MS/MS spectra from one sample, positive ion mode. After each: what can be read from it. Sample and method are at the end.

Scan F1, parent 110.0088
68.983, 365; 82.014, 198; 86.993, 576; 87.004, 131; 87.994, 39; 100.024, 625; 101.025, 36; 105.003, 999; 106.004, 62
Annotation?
Reads as magnesium adduct ion (MgC3H4NO2+). Elutes at 0.2 min.

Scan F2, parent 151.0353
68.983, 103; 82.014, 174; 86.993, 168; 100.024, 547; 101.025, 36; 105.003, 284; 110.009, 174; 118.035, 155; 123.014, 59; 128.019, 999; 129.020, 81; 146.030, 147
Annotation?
Reads as magnesium adduct ion (MgC5H7N2O2+). Elutes at 0.2 min.

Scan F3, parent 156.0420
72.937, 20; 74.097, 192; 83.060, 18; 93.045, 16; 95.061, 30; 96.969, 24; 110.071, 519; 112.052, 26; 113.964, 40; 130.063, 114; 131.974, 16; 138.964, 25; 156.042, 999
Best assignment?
Reads as inorganic or metal-containing ion. A better scan would help confirm this. Elutes at 0.2 min.

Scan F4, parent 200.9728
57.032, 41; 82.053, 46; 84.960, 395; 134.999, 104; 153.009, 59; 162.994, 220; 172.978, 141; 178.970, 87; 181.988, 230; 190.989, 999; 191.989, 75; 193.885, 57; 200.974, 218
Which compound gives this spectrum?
Reads as magnesium adduct ion (MgC8H3NO2S+). Elutes at 0.2 min.

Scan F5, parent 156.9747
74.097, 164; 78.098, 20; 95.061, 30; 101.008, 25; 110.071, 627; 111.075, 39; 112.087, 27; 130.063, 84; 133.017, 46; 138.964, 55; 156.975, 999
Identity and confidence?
Unknown. Elutes at 0.2 min.

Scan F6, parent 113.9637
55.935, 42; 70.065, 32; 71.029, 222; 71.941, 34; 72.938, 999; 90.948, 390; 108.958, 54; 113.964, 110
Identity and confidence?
Reads as iron adduct ion (FeC2H4NO+). Elutes at 0.2 min.

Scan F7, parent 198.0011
84.960, 240; 95.060, 45; 102.970, 58; 114.893, 100; 156.975, 238 C3H2NaO6+ (C2H3N lost); 161.980, 46; 174.985, 160; 179.991, 999 C5H3NNaO5+ (H2O lost); 180.975, 39; 180.992, 81; 198.001, 396 precursor
What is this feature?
Ion C5H5NNaO6+, likely [M+Na]+ of C5H5NO6; structure open. Elutes at 0.2 min.
Ranked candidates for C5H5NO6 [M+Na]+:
N=C(C(=O)O)C(C(=O)O)C(=O)O (in silico) 0.11
O=C1NC(=O)C(O)(O)C(O)=C1O (in silico) 0.04
not listed 0.85

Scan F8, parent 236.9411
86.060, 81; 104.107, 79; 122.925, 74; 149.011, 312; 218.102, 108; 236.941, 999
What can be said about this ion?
Reads as inorganic or metal-containing ion. A better scan would help confirm this. Elutes at 0.3 min.

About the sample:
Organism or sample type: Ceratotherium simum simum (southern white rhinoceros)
Mass spectrometer: Q Exactive
Preparation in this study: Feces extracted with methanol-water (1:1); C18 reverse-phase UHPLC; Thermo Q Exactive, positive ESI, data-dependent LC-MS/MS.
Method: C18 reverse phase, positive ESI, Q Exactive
Sex: female
Material: feces
Setting: zoo
Extract: methanol-water (1:1)
Latitude and longitude as deposited: 32.88 N, 117.23 W
Health: healthy
Data set: SD Zoo - Rhino fecal samples 2019
Keywords: Rhino, fecal
